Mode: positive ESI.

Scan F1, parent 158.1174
main peaks [>10%] at m/z 50.0155 [C4H2+•]; 51.0233 [C4H3+]; 53.0389 [C4H5+]; 77.0387 [C6H5+ (loss of C2H11NO2)]; 95.0491 [C6H7O+ (loss of C2H9NO)]; 97.0076; 105.0447; 112.1120 [C7H14N+ (loss of CH2O2)]; 125.0024; 141.0004.
other peaks [<10%] at m/z 53.0026; 55.9347; 65.0024; 72.9371; 81.0335; 96.0526; 106.9920.
Call: Ion C8H16NO2+, likely [M+H]+ of C8H15NO2; structure open. RT 283 s.

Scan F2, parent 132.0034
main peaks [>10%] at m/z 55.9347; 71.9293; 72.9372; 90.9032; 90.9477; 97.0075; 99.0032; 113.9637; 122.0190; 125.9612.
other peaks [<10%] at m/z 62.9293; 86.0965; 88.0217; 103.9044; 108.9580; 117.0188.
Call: Unassigned. RT 15 s.

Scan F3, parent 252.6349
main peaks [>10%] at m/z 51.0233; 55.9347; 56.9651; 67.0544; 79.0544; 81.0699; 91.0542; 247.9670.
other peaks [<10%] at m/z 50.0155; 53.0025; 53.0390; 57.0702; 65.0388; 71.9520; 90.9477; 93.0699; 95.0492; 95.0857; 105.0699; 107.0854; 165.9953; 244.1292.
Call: By mass alone: 51.0233 C4H3+. RT 533 s.

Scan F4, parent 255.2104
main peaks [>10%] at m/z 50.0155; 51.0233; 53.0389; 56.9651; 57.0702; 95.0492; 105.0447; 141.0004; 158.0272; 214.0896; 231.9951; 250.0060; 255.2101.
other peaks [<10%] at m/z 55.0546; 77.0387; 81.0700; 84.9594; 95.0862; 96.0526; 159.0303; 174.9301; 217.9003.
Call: Tentative composition C19H27+. The call may need more than this one scan. Some main peaks are unassigned, so the spectrum may be mixed. RT 579 s.

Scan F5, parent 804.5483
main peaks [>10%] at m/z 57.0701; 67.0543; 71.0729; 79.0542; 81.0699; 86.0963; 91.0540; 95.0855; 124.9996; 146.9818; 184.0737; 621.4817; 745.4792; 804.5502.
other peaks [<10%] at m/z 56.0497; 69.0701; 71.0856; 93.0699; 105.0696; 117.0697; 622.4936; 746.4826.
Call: By mass alone: 95.0855 C7H11+, 93.0699 C7H9+, 91.0540 C7H7+, 86.0963 C5H12N+, 81.0699 C6H9+, 79.0542 C6H7+, 67.0543 C5H7+, 57.0701 C4H9+. Possible markers: 91.0540 (benzyl or tropylium). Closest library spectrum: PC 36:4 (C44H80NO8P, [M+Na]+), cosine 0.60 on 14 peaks; too weak to name it. RT 649 s.

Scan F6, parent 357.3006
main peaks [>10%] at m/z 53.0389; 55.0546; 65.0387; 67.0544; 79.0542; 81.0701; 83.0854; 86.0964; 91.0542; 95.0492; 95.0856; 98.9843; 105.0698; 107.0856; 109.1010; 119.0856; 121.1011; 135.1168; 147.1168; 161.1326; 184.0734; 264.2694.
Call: By mass alone: 147.1168 C11H15+, 135.1168 C10H15+, 121.1011 C9H13+, 119.0856 C9H11+, 109.1010 C8H13+, 107.0856 C8H11+, 105.0698 C8H9+, 95.0856 C7H11+, 95.0492 C6H7O+, 91.0542 C7H7+, 86.0964 C5H12N+, 83.0854 C6H11+, 81.0701 C6H9+, 79.0542 C6H7+, 67.0544 C5H7+, 65.0387 C5H5+, 55.0546 C4H7+, 53.0389 C4H5+. Possible markers: 91.0542 (benzyl or tropylium). RT 670 s.

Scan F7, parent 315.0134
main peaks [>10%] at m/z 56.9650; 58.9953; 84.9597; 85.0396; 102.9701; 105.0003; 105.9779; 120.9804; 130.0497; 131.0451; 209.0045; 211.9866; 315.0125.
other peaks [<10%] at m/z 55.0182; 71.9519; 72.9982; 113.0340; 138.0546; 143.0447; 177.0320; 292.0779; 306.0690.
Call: By mass alone: 138.0546 C7H8NO2+, 130.0497 C5H8NO3+, 113.0340 C4H5N2O2+, 85.0396 C3H5N2O+, 55.0182 C3H3O+. RT 245 s.

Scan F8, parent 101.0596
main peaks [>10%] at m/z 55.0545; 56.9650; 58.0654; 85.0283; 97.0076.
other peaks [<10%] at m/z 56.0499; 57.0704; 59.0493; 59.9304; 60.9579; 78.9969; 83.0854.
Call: Ion formula C5H9O2+; adduct and structure open. Some main peaks are unassigned, so the spectrum may be mixed. RT 45 s.

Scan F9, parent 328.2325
main peaks [>10%] at m/z 56.9650; 74.9309; 89.0598 [C4H9O2+]; 114.0919; 133.0857 [C6H13O3+]; 283.1753 [C12H27O7+ (loss of C2H7N)]; 328.2340 [C14H34NO7+ (precursor)].
other peaks [<10%] at m/z 91.9223; 238.1451; 284.1778.
Call: [M+NH4]+ of C14H30O7; best candidate, uncertain: CCOCCOCCOCCOCCOCCOCCO. Class: Organooxygen compounds. RT 277 s.
Structure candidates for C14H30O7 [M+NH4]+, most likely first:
- CCOCCOCCOCCOCCOCCOCCO: 58%
- other: 42%

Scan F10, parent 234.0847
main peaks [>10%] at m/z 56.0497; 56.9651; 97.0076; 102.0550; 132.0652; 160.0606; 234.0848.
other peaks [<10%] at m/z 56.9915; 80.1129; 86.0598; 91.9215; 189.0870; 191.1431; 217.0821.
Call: By mass alone: 160.0606 C6H10NO4+, 132.0652 C5H10NO3+, 102.0550 C4H8NO2+, 86.0598 C4H8NO+, 56.0497 C3H6N+. RT 125 s.

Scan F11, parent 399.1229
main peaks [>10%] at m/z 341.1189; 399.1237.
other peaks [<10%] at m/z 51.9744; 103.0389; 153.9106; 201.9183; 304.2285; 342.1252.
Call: By mass alone: 103.0389 C4H7O3+. Ranked ion formulas (unconfirmed): C22H20FO6+, score 0.41. RT 303 s.

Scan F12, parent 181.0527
main peaks [>10%] at m/z 53.0389 [C4H5+]; 56.9651; 57.0339 [C3H5O+]; 62.9901 [CH3OS+]; 69.0336 [C4H5O+]; 71.0493 [C4H7O+]; 81.0335 [C5H5O+]; 99.0441 [C5H7O2+ (loss of CH6O2S)]; 174.9850; 176.9804; 181.0530 [C6H13O4S+ (precursor)].
other peaks [<10%] at m/z 53.0026 [C3HO+]; 55.0181 [C3H3O+]; 55.0547 [C4H7+]; 63.9423; 67.0543 [C5H7+]; 79.0541 [C6H7+]; 81.0698 [C6H9+ (loss of H4O4S)]; 82.0415; 97.0077; 100.0522; 139.9822.
Call: Tentative composition C6H13O4S+. The call may need more than this one scan. RT 106 s.
Structure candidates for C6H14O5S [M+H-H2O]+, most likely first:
- C[S+]([O-])CC(O)C(O)C(O)CO (in silico): 12%
- other: 88%

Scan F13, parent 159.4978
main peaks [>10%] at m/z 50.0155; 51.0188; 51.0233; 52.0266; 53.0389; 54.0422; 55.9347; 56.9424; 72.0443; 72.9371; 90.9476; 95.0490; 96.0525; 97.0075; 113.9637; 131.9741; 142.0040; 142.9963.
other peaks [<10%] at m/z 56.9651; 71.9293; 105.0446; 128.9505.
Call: Unknown. RT 200 s.

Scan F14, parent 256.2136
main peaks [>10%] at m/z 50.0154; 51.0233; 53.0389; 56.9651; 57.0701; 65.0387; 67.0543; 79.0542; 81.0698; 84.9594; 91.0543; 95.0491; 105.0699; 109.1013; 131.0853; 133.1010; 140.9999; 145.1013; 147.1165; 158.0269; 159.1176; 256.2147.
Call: By mass alone: 53.0389 C4H5+, 51.0233 C4H3+. RT 470 s.

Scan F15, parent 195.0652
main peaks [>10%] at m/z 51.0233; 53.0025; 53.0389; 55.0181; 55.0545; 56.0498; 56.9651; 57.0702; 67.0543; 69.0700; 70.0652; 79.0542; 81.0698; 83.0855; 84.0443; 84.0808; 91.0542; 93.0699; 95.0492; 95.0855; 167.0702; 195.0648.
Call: Precursor loses CO to 167.0702. By mass alone: 95.0492 C6H7O+, 93.0699 C7H9+, 91.0542 C7H7+, 84.0443 C4H6NO+, 81.0698 C6H9+, 79.0542 C6H7+, 69.0700 C5H9+, 67.0543 C5H7+, 57.0702 C4H9+, 56.0498 C3H6N+, 55.0545 C4H7+, 55.0181 C3H3O+, 53.0389 C4H5+, 51.0233 C4H3+. Possible markers: 91.0542 (benzyl or tropylium), 84.0443 (glutamate or glutamine fragment). RT 510 s.

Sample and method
Source: Homo sapiens
MS platform: Q Exactive
This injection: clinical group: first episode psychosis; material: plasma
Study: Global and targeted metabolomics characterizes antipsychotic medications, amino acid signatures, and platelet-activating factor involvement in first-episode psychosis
